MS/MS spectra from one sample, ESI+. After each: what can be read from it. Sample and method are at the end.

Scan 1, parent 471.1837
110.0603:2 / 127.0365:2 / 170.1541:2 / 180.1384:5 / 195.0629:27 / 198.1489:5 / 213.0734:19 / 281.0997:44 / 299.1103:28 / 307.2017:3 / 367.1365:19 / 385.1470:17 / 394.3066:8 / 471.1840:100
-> Likely CC(O)CC(=O)OC(C)CC(=O)OC(C)CC(=O)OC(C)CC(=O)OC(C)CC(=O)O (C20H32O11, [M+Na]+). Class: Carboxylic acids and derivatives. Retention time: 7.3 min.
Possible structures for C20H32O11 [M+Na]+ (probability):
0.77 CC(O)CC(=O)OC(C)CC(=O)OC(C)CC(=O)OC(C)CC(=O)OC(C)CC(=O)O
0.23 something else
Annotated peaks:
195.0629 C8H12NaO4+
213.0734 C8H14NaO5+
281.0997 C12H18NaO6+
299.1103 C12H20NaO7+
367.1365 C16H24NaO8+
385.1470 C16H26NaO9+ (loss of C4H6O2)
471.1840 precursor

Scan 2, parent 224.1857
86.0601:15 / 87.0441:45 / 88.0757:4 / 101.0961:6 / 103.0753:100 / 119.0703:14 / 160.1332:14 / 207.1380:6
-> Likely formula C10H22O4 ([M+NH4]+, ion C10H26NO4+). Retention time: 7.3 min.
Possible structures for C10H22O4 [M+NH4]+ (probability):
0.19 1-[2-(2,2-dimethoxyethoxy)ethoxy]butane, CCCCOCCOCC(OC)OC
0.81 something else
Annotated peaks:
87.0441 C4H7O2+
101.0961 C6H13O+
103.0753 C5H11O2+
119.0703 C5H11O3+
160.1332 C8H18NO2+ (loss of C2H8O2)

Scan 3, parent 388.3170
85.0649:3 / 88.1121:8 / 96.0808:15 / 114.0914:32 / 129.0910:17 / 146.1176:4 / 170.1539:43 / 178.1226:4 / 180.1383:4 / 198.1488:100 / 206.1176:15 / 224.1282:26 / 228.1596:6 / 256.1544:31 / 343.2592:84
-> Ion formula probably C20H42N3O4+. Retention time: 7.4 min.
Annotated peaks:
88.1121 C5H14N+
96.0808 C6H10N+
114.0914 C6H12NO+
129.0910 C7H13O2+
146.1176 C7H16NO2+
170.1539 C10H20NO+
180.1383 C11H18NO+
198.1488 C11H20NO2+
206.1176 C12H16NO2+
228.1596 C12H22NO3+
343.2592 C18H35N2O4+ (loss of C2H7N)

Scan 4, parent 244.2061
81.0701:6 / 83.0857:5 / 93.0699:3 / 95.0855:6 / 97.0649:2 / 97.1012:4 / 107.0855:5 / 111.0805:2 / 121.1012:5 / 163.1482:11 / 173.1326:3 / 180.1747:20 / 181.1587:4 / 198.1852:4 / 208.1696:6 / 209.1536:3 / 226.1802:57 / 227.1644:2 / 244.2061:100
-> The ion is C17H26N+. A better scan would help confirm this. Retention time: 7.4 min.

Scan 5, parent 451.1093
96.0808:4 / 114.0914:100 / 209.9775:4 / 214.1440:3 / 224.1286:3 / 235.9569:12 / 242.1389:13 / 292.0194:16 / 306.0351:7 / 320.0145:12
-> Formula candidates: C21H24ClN2O5S+, score 0.21. By mass alone: 114.0914 C6H12NO+. Retention time: 7.4 min.

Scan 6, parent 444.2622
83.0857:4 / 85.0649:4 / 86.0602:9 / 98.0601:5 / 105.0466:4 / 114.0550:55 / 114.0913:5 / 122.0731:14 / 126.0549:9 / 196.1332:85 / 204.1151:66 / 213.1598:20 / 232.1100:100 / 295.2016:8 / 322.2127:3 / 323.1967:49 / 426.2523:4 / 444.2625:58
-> Formula candidates: C22H39ClN3O4+, score 0.16. By mass alone: 126.0549 C6H8NO2+, 114.0913 C6H12NO+, 114.0550 C5H8NO2+, 98.0601 C5H8NO+, 86.0602 C4H8NO+. Retention time: 7.4 min.

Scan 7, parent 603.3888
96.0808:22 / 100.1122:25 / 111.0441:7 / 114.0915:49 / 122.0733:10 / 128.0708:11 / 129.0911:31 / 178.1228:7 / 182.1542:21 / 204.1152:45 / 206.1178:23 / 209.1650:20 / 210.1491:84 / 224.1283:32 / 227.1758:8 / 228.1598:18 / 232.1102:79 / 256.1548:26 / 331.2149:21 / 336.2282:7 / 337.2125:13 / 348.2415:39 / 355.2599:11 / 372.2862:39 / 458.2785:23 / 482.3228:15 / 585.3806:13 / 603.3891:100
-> By mass alone: 129.0911 C7H13O2+, 128.0708 C6H10NO2+, 114.0915 C6H12NO+, 111.0441 C6H7O2+, 100.1122 C6H14N+, 96.0808 C6H10N+. Retention time: 7.4 min.

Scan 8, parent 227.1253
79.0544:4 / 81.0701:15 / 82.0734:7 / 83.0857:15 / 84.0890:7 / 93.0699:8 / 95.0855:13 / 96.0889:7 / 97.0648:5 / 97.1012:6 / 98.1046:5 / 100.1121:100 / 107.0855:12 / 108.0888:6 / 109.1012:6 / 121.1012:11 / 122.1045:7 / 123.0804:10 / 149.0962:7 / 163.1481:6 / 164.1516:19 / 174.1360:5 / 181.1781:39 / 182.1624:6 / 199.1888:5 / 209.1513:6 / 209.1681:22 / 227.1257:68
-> Ion formula probably C10H20NaO4+. A better scan would help confirm this. Retention time: 7.4 min.

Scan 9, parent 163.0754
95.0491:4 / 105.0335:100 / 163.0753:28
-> The ion is C10H11O2+. A better scan would help confirm this. Retention time: 7.5 min.
Annotated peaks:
95.0491 C6H7O+ (loss of C4H4O)
105.0335 C7H5O+ (loss of C3H6O)
163.0753 precursor

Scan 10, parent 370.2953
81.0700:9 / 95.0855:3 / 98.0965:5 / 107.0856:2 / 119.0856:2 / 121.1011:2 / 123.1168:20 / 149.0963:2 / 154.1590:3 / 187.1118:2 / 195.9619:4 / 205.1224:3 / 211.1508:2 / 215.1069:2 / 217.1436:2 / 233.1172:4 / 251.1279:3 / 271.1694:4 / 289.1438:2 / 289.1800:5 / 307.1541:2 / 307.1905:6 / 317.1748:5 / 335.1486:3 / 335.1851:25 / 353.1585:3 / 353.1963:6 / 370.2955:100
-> The ion is C21H40NO4+. Retention time: 7.5 min.

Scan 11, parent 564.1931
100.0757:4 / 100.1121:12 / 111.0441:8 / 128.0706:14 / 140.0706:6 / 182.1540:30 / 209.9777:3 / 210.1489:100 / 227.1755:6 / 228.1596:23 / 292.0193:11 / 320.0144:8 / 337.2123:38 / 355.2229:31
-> By mass alone: 140.0706 C7H10NO2+, 128.0706 C6H10NO2+, 111.0441 C6H7O2+, 100.1121 C6H14N+. Retention time: 7.5 min.

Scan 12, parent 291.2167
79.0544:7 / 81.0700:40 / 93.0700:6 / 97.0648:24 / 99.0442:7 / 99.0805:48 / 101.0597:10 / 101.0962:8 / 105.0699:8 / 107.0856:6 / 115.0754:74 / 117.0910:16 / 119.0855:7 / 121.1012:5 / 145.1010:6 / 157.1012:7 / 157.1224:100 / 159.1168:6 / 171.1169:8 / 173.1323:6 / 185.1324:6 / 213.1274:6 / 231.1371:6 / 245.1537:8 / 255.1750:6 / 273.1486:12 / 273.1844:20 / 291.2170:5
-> Likely formula C15H30O5 ([M+H]+, ion C15H31O5+). Retention time: 7.5 min.
Annotated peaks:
79.0544 C6H7+
81.0700 C6H9+
93.0700 C7H9+
97.0648 C6H9O+
99.0442 C5H7O2+
99.0805 C6H11O+
101.0597 C5H9O2+
101.0962 C6H13O+
105.0699 C8H9+
107.0856 C8H11+
115.0754 C6H11O2+
117.0910 C6H13O2+
119.0855 C9H11+
121.1012 C9H13+
145.1010 C11H13+
157.1012 C12H13+
157.1224 C9H17O2+
159.1168 C12H15+
173.1323 C13H17+
291.2170 precursor

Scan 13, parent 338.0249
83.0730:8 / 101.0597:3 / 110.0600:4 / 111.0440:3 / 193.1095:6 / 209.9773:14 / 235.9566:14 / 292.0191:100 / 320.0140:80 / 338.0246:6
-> Formula candidates: C15H13ClNO4S+, score 0.64. If right, neutral C15H12ClNO4S, [M+H]+. Under C15H13ClNO4S+: assigned ions: 320.0140 C15H11ClNO3S+, 292.0191 C14H11ClNO2S+, 209.9773 C9H5ClNOS+, 110.0600 C6H8NO+. Neutral losses: H2O to 320.0140, CH2O2 to 292.0191. Retention time: 7.5 min.

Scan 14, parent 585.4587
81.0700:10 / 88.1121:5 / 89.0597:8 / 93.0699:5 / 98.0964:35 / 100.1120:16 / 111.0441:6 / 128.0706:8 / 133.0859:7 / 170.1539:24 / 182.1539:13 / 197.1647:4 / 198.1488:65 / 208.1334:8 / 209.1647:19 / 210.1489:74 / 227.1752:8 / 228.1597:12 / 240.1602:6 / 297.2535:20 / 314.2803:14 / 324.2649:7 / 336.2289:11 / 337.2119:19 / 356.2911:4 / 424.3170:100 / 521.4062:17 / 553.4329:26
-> Formula candidates: C31H61N4O6+, score 0.38. Neutral losses: CH4O to 553.4329. By mass alone: 170.1539 C10H20NO+, 133.0859 C6H13O3+, 128.0706 C6H10NO2+, 111.0441 C6H7O2+, 100.1120 C6H14N+, 98.0964 C6H12N+, 89.0597 C4H9O2+, 81.0700 C6H9+. Retention time: 7.5 min.

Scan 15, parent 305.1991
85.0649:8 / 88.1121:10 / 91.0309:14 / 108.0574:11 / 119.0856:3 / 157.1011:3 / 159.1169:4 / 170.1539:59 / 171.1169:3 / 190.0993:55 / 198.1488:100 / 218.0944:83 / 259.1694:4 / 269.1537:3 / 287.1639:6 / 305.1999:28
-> Ion formula probably C19H26N2Na+. This ion alone may not settle the call. Much of the strong signal is not assigned to this ion. Retention time: 7.6 min.

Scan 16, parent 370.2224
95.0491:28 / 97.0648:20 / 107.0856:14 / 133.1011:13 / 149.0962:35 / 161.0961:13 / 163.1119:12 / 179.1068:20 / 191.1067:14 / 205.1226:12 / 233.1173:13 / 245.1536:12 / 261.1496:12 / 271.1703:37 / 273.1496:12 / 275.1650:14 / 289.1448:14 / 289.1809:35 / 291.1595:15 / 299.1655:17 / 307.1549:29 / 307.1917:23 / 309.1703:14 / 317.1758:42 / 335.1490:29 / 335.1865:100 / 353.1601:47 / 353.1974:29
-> Likely formula C19H28O6 ([M+NH4]+, ion C19H32NO6+). Retention time: 7.6 min.
Annotated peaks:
95.0491 C6H7O+
97.0648 C6H9O+
107.0856 C8H11+
133.1011 C10H13+
149.0962 C10H13O+
161.0961 C11H13O+
163.1119 C11H15O+
179.1068 C11H15O2+
191.1067 C12H15O2+
205.1226 C13H17O2+
245.1536 C16H21O2+
261.1496 C16H21O3+
271.1703 C18H23O2+ (loss of CH9NO4)
273.1496 C17H21O3+ (loss of C2H11NO3)
275.1650 C17H23O3+ (loss of C2H9NO3)
289.1809 C18H25O3+ (loss of CH7NO3)
291.1595 C17H23O4+ (loss of C2H9NO2)
307.1549 C17H23O5+ (loss of C2H9NO)
309.1703 C17H25O5+ (loss of C2H7NO)
317.1758 C19H25O4+ (loss of 2 H2O + NH3)

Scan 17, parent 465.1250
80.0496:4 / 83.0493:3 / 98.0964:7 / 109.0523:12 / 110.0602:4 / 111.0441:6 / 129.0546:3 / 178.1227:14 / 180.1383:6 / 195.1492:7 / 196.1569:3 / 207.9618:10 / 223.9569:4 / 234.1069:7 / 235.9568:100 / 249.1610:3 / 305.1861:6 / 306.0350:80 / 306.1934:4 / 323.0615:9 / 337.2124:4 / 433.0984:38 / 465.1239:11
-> Formula candidates: C22H26ClN2O5S+, score 0.13. Neutral losses: CH4O to 433.0984. By mass alone: 111.0441 C6H7O2+, 98.0964 C6H12N+. Retention time: 7.6 min.

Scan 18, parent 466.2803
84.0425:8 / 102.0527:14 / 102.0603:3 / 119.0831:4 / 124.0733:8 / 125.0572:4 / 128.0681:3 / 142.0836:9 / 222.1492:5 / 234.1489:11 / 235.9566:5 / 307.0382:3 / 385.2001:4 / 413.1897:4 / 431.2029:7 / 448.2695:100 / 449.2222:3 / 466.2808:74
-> The ion is C25H40NO7+. A better scan would help confirm this. Retention time: 7.7 min.
Annotated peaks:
222.1492 C13H20NO2+
234.1489 C14H20NO2+
448.2695 C25H38NO6+ (loss of H2O)
466.2808 precursor

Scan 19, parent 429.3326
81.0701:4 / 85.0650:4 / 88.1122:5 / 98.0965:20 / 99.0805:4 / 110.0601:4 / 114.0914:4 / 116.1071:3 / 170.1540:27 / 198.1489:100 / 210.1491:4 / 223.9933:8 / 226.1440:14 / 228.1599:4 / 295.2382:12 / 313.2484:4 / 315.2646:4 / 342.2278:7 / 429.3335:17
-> Formula candidates: C23H45N2O5+, score 0.73. If right, neutral C23H44N2O5, [M+H]+. Under C23H45N2O5+: fragment formulas: 342.2278 C18H32NO5+, 315.2646 C17H35N2O3+, 295.2382 C17H31N2O2+, 226.1440 C12H20NO3+, 198.1489 C11H20NO2+, 170.1540 C10H20NO+, 99.0805 C6H11O+, 98.0965 C6H12N+, 88.1122 C5H14N+, 81.0701 C6H9+. Retention time: 7.7 min.

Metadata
Source given for the study: environmental samples
MS platform: Q Exactive
Study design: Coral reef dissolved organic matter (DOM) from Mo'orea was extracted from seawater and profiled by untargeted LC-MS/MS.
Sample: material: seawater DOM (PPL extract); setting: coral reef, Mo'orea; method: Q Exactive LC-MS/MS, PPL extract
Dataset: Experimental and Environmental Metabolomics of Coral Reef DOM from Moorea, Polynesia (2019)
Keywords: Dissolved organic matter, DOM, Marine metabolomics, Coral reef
